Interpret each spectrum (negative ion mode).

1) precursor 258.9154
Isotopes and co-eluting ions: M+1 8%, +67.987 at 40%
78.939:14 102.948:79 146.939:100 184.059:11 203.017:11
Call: Likely inorganic or metal-containing ion. Retention time: 16.9 min. Collision energy 30.

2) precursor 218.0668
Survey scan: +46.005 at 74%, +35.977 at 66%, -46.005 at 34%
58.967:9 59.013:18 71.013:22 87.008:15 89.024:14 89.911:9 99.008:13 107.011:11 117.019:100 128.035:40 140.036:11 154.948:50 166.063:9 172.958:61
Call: Low-mass fragments fit 128.035 C5H6NO3-, 117.019 C4H5O4-, 99.008 C4H3O3-, 71.013 C3H3O2-. No formula scored well. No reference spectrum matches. Retention time: 16.9 min. Collision energy 30.

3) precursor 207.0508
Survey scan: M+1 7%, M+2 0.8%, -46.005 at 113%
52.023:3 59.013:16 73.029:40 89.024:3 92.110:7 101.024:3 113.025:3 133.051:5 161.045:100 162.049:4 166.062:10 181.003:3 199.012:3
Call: Low-mass fragments fit 161.045 C6H9O5-, 133.051 C5H9O4-, 73.029 C3H5O2-. Possible markers: 161.045 (hexose fragment). No formula scored well. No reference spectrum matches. Retention time: 16.9 min. Collision energy 30.

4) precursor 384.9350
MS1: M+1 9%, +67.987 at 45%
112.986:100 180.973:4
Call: Probably not a sample metabolite as such: salt cluster ion, C6O6F9Na2-. Retention time: 16.9 min. Collision energy 30.

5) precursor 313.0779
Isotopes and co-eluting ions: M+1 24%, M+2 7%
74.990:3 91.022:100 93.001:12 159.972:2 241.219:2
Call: No formula scored well. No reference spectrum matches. Retention time: 16.8 min. Collision energy 30.

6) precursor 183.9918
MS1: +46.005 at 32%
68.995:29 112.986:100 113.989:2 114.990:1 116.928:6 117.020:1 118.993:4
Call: C3HF6O2-; most likely C3H2F6O2 as [M-H]-. No structure assigned. What was isolated is the M+1 isotope of that ion. Retention time: 16.9 min. Collision energy 30.

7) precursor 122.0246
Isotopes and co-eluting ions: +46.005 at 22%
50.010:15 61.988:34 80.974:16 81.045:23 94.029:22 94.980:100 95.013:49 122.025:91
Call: Low-mass fragments fit 95.013 C5H3O2-, 94.029 C5H4NO-. No formula scored well. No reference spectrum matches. Retention time: 16.9 min. Collision energy 30.

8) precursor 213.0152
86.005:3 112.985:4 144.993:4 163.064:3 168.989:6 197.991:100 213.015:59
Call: No formula scored well. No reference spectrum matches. Retention time: 16.9 min. Collision energy 30.

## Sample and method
Organism: Zea mays
Mass spectrometer: Thermo Q Exactive Orbitrap
Sample metadata: time: 16 days after pollination; treatment: control temperature (normal day / normal night); method: negative mode; material: Maize kernel; chromatography: Reversed phase; ACE Excel 2 C18-PFP (100 x 2.1mm, 2um)
Title: 2014 Biotron Experiment Metabolites
Accession: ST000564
